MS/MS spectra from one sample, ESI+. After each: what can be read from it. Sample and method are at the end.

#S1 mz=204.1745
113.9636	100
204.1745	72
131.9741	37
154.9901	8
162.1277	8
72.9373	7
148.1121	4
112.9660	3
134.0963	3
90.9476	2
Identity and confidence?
Tentative composition C14H22N+. Possibly formed in the source. Some main peaks are unassigned, so the spectrum may be mixed. RT = 537 s

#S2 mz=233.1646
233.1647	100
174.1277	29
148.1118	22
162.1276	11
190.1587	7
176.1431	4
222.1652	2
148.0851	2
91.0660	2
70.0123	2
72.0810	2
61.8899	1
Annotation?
Likely formula C14H20N2O ([M+H]+, ion C14H21N2O+). (p = 0.80). RT = 538 s.
Annotated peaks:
  m/z 72.0810 C4H10N+
  m/z 148.1118 C10H14N+
  m/z 162.1276 C11H16N+
  m/z 174.1277 C12H16N+
  m/z 176.1431 C12H18N+
  m/z 190.1587 C13H20N+
  m/z 233.1647 C14H21N2O+ precursor

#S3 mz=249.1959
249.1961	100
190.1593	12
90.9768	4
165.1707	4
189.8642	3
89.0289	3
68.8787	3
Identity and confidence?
Likely formula C15H24N2O ([M+H]+, ion C15H25N2O+). RT = 539 s

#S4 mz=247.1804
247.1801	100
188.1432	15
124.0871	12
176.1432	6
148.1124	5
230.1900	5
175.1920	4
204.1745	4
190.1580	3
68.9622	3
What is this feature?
Ion formula C15H23N2O+; adduct and structure open. This scan alone may not settle the call. (p = 0.90). RT = 539 s.
Annotated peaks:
  m/z 148.1124 C10H14N+
  m/z 176.1432 C12H18N+
  m/z 188.1432 C13H18N+
  m/z 190.1580 C13H20N+
  m/z 204.1745 C14H22N+
  m/z 247.1801 C15H23N2O+ precursor

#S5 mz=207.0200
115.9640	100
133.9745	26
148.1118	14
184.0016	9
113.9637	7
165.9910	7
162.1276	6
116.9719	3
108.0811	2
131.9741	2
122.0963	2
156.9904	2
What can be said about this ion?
Reads as inorganic or metal-containing ion. This scan alone may not settle the call. (p = 0.78). RT = 539 s

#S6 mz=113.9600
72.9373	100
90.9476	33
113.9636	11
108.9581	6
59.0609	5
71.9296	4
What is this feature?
Reads as inorganic or metal-containing ion. (p = 0.80). RT = 540 s

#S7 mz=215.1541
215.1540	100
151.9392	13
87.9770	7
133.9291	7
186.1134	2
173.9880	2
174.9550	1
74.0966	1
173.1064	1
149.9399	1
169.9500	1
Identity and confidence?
Reads as inorganic or metal-containing ion. (p = 0.80). RT = 540 s

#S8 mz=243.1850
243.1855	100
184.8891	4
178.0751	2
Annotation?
Tentative composition C16H23N2+. This ion alone may not settle the call. RT = 541 s

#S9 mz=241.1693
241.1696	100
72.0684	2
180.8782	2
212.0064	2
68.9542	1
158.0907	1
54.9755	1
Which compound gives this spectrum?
Tentative composition C16H21N2+. This scan alone may not settle the call. RT = 542 s

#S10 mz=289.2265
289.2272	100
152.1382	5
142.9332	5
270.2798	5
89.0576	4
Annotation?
Tentative composition C18H29N2O+. This scan alone may not settle the call. RT = 542 s

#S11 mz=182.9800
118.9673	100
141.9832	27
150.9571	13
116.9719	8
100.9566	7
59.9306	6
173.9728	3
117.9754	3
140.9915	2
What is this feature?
Reads as inorganic or metal-containing ion. (p = 0.80). RT = 543 s

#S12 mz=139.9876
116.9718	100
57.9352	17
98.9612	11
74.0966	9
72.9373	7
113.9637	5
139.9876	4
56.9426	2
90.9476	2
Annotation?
Probably not a sample metabolite as such: nickel adduct ion, NiC4H6N2+. (p = 0.60). RT = 543 s

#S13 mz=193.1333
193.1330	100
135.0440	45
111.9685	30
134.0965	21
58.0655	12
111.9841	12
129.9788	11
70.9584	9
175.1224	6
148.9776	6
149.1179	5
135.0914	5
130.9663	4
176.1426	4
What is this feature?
Tentative composition C11H17N2O+. RT = 546 s

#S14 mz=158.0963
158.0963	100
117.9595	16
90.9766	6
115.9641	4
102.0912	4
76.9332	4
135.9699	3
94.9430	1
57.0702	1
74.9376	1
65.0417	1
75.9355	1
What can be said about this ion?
Reads as inorganic or metal-containing ion. This scan alone may not settle the call. (p = 0.78). RT = 547 s

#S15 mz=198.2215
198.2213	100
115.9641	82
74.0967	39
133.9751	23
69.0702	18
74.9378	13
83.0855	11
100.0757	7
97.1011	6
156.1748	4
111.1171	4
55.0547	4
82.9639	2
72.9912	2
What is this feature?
Likely formula C13H27N ([M+H]+, ion C13H28N+). RT = 548 s

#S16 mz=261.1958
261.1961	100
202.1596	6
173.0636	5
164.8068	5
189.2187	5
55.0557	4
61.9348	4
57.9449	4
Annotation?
Tentative composition C16H25N2O+. RT = 550 s

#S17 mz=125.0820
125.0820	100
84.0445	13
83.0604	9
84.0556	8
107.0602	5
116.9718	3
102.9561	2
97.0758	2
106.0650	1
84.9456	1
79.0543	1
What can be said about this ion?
Tentative composition C5H9N4+. RT = 551 s

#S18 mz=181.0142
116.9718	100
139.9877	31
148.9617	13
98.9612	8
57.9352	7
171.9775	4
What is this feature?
Reads as inorganic or metal-containing ion. (p = 0.80). RT = 551 s

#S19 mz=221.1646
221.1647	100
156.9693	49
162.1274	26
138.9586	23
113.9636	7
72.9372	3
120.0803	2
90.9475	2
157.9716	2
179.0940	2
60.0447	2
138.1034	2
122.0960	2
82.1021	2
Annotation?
Reads as inorganic or metal-containing ion. (p = 0.80). RT = 554 s

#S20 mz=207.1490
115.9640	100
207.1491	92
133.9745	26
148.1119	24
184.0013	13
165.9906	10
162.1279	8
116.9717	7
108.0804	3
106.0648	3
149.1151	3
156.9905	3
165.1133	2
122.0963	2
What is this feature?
Ion formula C12H19N2O+; adduct and structure open. This ion alone may not settle the call. RT = 554 s

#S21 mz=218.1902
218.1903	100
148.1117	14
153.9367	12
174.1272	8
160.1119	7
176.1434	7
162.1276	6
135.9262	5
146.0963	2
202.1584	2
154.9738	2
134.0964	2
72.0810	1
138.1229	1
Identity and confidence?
Tentative composition C15H24N+. (p = 0.63). RT = 555 s.
Annotated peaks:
  m/z 72.0810 C4H10N+
  m/z 134.0964 C9H12N+
  m/z 146.0963 C10H12N+
  m/z 148.1117 C10H14N+
  m/z 160.1119 C11H14N+
  m/z 162.1276 C11H16N+
  m/z 174.1272 C12H16N+
  m/z 176.1434 C12H18N+
  m/z 202.1584 C14H20N+
  m/z 218.1903 C15H24N+ precursor
Structure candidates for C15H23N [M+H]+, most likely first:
  3,5,5,8,8-pentamethyl-6,7-dihydronaphthalen-2-amine, Cc1cc2c(cc1N)C(C)(C)CCC2(C)C, p=21%
  Myrmicarin 217, CCCc1c(CC)c2n3c1CCC3CCC2, p=15%
  not listed, p=64%

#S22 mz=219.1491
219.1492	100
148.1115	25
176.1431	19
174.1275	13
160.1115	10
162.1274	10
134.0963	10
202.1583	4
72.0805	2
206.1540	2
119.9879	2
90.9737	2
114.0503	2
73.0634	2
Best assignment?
Likely formula C13H18N2O ([M+H]+, ion C13H19N2O+). (p = 0.83). RT = 559 s.
Annotated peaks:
  m/z 72.0805 C4H10N+
  m/z 134.0963 C9H12N+
  m/z 148.1115 C10H14N+
  m/z 160.1115 C11H14N+
  m/z 162.1274 C11H16N+
  m/z 174.1275 C12H16N+
  m/z 176.1431 C12H18N+
  m/z 219.1492 C13H19N2O+ precursor

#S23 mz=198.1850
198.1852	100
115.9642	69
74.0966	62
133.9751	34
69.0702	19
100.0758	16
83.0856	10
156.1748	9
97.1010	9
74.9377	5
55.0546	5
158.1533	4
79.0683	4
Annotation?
Likely formula C12H23NO ([M+H]+, ion C12H24NO+). (p = 0.89). RT = 560 s.
Annotated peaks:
  m/z 55.0546 C4H7+
  m/z 69.0702 C5H9+
  m/z 74.0966 C4H12N+
  m/z 83.0856 C6H11+
  m/z 97.1010 C7H13+
  m/z 100.0758 C5H10NO+
  m/z 156.1748 C10H22N+
  m/z 158.1533 C9H20NO+
  m/z 198.1852 C12H24NO+ precursor
Structure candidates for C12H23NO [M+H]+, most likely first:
  Azacyclotridecan-2-one, O=C1CCCCCCCCCCCN1, p=46%
  2-cyclohexyl-N,N-diethylacetamide, CCN(CC)C(=O)CC1CCCCC1, p=5%
  not listed, p=49%

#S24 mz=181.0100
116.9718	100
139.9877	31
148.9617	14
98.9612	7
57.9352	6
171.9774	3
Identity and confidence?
Reads as inorganic or metal-containing ion. (p = 0.80). RT = 562 s

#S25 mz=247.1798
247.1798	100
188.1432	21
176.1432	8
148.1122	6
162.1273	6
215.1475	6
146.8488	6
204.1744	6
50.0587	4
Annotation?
Tentative composition C15H23N2O+. This scan alone may not settle the call. (p = 0.77). RT = 562 s.
Annotated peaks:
  m/z 148.1122 C10H14N+
  m/z 162.1273 C11H16N+
  m/z 176.1432 C12H18N+
  m/z 188.1432 C13H18N+
  m/z 204.1744 C14H22N+
  m/z 247.1798 C15H23N2O+ precursor

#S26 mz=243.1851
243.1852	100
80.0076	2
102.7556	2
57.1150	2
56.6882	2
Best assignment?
Tentative composition C16H23N2+. This ion alone may not settle the call. RT = 562 s

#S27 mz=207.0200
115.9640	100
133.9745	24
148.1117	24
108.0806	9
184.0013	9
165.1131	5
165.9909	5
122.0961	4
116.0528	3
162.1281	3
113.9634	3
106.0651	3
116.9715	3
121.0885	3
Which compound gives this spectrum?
Reads as inorganic or metal-containing ion. This scan alone may not settle the call. (p = 0.78). RT = 564 s

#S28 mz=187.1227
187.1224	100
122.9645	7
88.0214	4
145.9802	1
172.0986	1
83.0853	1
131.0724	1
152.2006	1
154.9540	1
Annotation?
Tentative composition C12H15N2+. This ion alone may not settle the call. RT = 565 s

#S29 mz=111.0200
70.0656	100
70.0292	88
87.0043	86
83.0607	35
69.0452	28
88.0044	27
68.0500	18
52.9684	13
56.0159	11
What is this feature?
Formula: undetermined. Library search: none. RT = 567 s

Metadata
Sample origin: Rattus
Instrument: Q Exactive
Preparation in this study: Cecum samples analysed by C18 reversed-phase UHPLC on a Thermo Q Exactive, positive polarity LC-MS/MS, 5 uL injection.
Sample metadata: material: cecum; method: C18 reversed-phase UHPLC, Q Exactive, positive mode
Project: SEED - Rat Cecum
